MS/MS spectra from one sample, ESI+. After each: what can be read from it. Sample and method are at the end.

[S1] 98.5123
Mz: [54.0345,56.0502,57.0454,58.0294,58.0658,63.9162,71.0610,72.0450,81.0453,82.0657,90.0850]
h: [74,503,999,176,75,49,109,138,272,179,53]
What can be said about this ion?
No formula scored well. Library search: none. Elutes at 15.7 min.

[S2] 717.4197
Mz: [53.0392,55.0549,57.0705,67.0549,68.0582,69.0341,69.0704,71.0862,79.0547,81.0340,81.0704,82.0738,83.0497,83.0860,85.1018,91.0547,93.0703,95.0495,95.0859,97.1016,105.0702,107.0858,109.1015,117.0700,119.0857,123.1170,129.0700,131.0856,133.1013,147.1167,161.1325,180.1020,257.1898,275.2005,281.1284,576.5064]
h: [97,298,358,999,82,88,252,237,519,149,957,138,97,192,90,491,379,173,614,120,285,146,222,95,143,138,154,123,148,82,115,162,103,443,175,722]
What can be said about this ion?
Low-mass fragments fit 161.1325 C12H17+, 147.1167 C11H15+, 133.1013 C10H13+, 131.0856 C10H11+, 129.0700 C10H9+, 123.1170 C9H15+, 119.0857 C9H11+, 117.0700 C9H9+, 109.1015 C8H13+, 107.0858 C8H11+, 105.0702 C8H9+, 97.1016 C7H13+, 95.0859 C7H11+, 95.0495 C6H7O+, 93.0703 C7H9+, 91.0547 C7H7+, 85.1018 C6H13+, 83.0860 C6H11+, 83.0497 C5H7O+, 81.0704 C6H9+, 81.0340 C5H5O+, 79.0547 C6H7+, 71.0862 C5H11+, 69.0704 C5H9+, 69.0341 C4H5O+, 67.0549 C5H7+, 57.0705 C4H9+, 55.0549 C4H7+, 53.0392 C4H5+. Possible markers: 91.0547 (benzyl or tropylium). No formula scored well. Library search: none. Elutes at 15.6 min.

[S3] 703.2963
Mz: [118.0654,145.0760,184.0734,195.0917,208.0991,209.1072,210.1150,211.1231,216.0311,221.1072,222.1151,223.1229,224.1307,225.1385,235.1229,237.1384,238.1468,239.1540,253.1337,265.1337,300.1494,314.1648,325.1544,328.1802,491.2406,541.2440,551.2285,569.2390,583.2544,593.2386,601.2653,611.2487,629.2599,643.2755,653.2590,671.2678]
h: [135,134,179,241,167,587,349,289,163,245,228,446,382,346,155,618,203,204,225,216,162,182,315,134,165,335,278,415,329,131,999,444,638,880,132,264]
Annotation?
Tentative composition C37H43N4O10+. Estimated probability 0.51. Elutes at 15.7 min.
Assigned peaks: 118.0654 C8H8N+; 145.0760 C9H9N2+; 184.0734 C9H12O4+•; 195.0917 C13H11N2+; 209.1072 C14H13N2+; 210.1150 C14H14N2+•; 211.1231 C14H15N2+; 221.1072 C15H13N2+; 222.1151 C15H14N2+•; 223.1229 C15H15N2+; 224.1307 C15H16N2+•; 225.1385 C15H17N2+; 235.1229 C16H15N2+; 237.1384 C16H17N2+; 238.1468 C16H18N2+•; 239.1540 C16H19N2+; 253.1337 C16H17N2O+; 265.1337 C17H17N2O+; 300.1494 C20H18N3+; 314.1648 C21H20N3+; 325.1544 C19H21N2O3+; 328.1802 C19H24N2O3+•; 491.2406 C25H35N2O8+; 611.2487 C31H37N3O10+•; 629.2599 C34H37N4O8+ (C3H6O2 lost); 643.2755 C35H39N4O8+ (C2H4O2 lost)

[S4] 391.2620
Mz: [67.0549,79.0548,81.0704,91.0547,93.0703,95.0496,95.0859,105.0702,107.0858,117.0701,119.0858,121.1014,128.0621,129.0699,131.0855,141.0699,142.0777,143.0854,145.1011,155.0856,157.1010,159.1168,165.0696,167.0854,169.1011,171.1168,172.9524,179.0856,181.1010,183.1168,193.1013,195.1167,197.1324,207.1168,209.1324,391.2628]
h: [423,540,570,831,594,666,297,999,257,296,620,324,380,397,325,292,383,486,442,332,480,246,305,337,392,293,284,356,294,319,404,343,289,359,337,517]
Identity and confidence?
Tentative composition C27H35O2+. Another ion of the same compound would help confirm this. Estimated probability 0.64. Elutes at 15.6 min.
Assigned peaks: 67.0549 C5H7+; 79.0548 C6H7+; 81.0704 C6H9+; 91.0547 C7H7+; 93.0703 C7H9+; 95.0496 C6H7O+; 95.0859 C7H11+; 105.0702 C8H9+; 107.0858 C8H11+; 117.0701 C9H9+; 119.0858 C9H11+; 121.1014 C9H13+; 128.0621 C10H8+•; 129.0699 C10H9+; 131.0855 C10H11+; 141.0699 C11H9+; 142.0777 C11H10+•; 143.0854 C11H11+; 145.1011 C11H13+; 155.0856 C12H11+; 157.1010 C12H13+; 159.1168 C12H15+; 165.0696 C13H9+; 167.0854 C13H11+; 169.1011 C13H13+; 171.1168 C13H15+; 179.0856 C14H11+; 181.1010 C14H13+; 183.1168 C14H15+; 193.1013 C15H13+ (C12H22O2 lost); 195.1167 C15H15+ (C12H20O2 lost); 197.1324 C15H17+ (C12H18O2 lost); 207.1168 C16H15+ (C11H20O2 lost); 209.1324 C16H17+ (C11H18O2 lost); 391.2628 precursor

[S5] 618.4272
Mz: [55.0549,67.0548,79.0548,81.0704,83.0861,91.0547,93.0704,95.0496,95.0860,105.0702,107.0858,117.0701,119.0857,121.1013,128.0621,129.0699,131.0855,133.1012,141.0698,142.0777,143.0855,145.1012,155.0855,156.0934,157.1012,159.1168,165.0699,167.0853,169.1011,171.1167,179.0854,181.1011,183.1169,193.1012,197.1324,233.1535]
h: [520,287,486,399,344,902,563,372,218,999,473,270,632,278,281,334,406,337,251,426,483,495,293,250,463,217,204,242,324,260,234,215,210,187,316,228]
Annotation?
Low-mass fragments fit 171.1167 C13H15+, 169.1011 C13H13+, 159.1168 C12H15+, 157.1012 C12H13+, 155.0855 C12H11+, 145.1012 C11H13+, 143.0855 C11H11+, 141.0698 C11H9+, 133.1012 C10H13+, 131.0855 C10H11+, 129.0699 C10H9+, 121.1013 C9H13+, 119.0857 C9H11+, 117.0701 C9H9+, 107.0858 C8H11+, 105.0702 C8H9+, 95.0860 C7H11+, 95.0496 C6H7O+, 93.0704 C7H9+, 91.0547 C7H7+, 83.0861 C6H11+, 81.0704 C6H9+, 79.0548 C6H7+, 67.0548 C5H7+, 55.0549 C4H7+. Possible markers: 91.0547 (benzyl or tropylium). Formula candidates: C36H61NO5P+, score 0.25. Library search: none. Elutes at 15.6 min.

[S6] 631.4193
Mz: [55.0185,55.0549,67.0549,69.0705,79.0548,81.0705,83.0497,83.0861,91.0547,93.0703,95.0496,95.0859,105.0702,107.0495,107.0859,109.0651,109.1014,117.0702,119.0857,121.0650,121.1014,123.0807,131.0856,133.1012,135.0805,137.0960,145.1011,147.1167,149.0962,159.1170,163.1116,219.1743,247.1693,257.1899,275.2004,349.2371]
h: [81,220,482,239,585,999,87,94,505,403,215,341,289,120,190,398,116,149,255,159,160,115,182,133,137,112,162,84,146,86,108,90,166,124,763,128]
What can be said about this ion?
Tentative composition C37H59O8+. Estimated probability 0.78. Elutes at 15.6 min.
Assigned peaks: 55.0185 C3H3O+; 55.0549 C4H7+; 67.0549 C5H7+; 69.0705 C5H9+; 79.0548 C6H7+; 81.0705 C6H9+; 83.0497 C5H7O+; 83.0861 C6H11+; 91.0547 C7H7+; 93.0703 C7H9+; 95.0496 C6H7O+; 95.0859 C7H11+; 105.0702 C8H9+; 107.0495 C7H7O+; 107.0859 C8H11+; 109.0651 C7H9O+; 109.1014 C8H13+; 117.0702 C9H9+; 119.0857 C9H11+; 121.0650 C8H9O+; 121.1014 C9H13+; 123.0807 C8H11O+; 131.0856 C10H11+; 133.1012 C10H13+; 135.0805 C9H11O+; 137.0960 C9H13O+; 145.1011 C11H13+; 147.1167 C11H15+; 149.0962 C10H13O+; 159.1170 C12H15+; 163.1116 C11H15O+; 219.1743 C15H23O+; 247.1693 C16H23O2+; 257.1899 C18H25O+; 275.2004 C18H27O2+; 349.2371 C21H33O4+

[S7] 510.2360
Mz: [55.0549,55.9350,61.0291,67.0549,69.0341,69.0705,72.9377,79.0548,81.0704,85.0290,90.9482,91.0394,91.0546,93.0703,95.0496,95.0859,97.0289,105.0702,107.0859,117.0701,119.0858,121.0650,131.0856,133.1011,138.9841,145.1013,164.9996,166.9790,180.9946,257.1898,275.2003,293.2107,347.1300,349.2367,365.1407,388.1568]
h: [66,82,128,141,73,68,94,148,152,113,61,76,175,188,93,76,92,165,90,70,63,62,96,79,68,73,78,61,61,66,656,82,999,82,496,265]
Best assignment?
Low-mass fragments fit 145.1013 C11H13+, 133.1011 C10H13+, 131.0856 C10H11+, 121.0650 C8H9O+, 119.0858 C9H11+, 117.0701 C9H9+, 107.0859 C8H11+, 105.0702 C8H9+, 97.0289 C5H5O2+, 95.0859 C7H11+, 95.0496 C6H7O+, 93.0703 C7H9+, 91.0546 C7H7+, 91.0394 C3H7O3+, 85.0290 C4H5O2+, 81.0704 C6H9+, 79.0548 C6H7+, 69.0705 C5H9+, 69.0341 C4H5O+, 67.0549 C5H7+, 61.0291 C2H5O2+, 55.0549 C4H7+. Possible markers: 91.0546 (benzyl or tropylium). No formula scored well. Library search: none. Elutes at 15.6 min.

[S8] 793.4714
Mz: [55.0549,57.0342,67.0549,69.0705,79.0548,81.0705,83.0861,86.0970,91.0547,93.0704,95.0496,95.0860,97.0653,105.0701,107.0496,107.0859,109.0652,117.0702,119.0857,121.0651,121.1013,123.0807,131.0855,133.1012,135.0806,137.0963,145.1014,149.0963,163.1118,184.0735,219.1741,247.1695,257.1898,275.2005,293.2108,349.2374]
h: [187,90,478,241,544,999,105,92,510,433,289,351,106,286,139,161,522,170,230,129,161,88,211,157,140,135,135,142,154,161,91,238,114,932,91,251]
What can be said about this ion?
Tentative composition C43H69O13+. Another ion of the same compound would help confirm this. Estimated probability 0.77. Elutes at 15.6 min.
Assigned peaks: 55.0549 C4H7+; 57.0342 C3H5O+; 67.0549 C5H7+; 69.0705 C5H9+; 79.0548 C6H7+; 81.0705 C6H9+; 83.0861 C6H11+; 91.0547 C7H7+; 93.0704 C7H9+; 95.0496 C6H7O+; 95.0860 C7H11+; 97.0653 C6H9O+; 105.0701 C8H9+; 107.0496 C7H7O+; 107.0859 C8H11+; 109.0652 C7H9O+; 117.0702 C9H9+; 119.0857 C9H11+; 121.0651 C8H9O+; 121.1013 C9H13+; 123.0807 C8H11O+; 131.0855 C10H11+; 133.1012 C10H13+; 135.0806 C9H11O+; 137.0963 C9H13O+; 145.1014 C11H13+; 149.0963 C10H13O+; 163.1118 C11H15O+; 184.0735 C9H12O4+•; 219.1741 C15H23O+; 247.1695 C16H23O2+; 257.1898 C18H25O+; 275.2005 C18H27O2+; 293.2108 C18H29O3+; 349.2374 C21H33O4+

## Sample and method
Source: Arabidopsis thaliana
Mass spectrometer: Q Exactive
Sample metadata: setting: far-red enriched light; treatment: wounding; method: C18 reverse phase, positive ESI, Q Exactive; extract: methanol-water (1:1); genotype: wild type (Col); material: leaves; time: 3 h after wounding
Dataset: Athaliana WT mutant 0-6h positive mode
Repository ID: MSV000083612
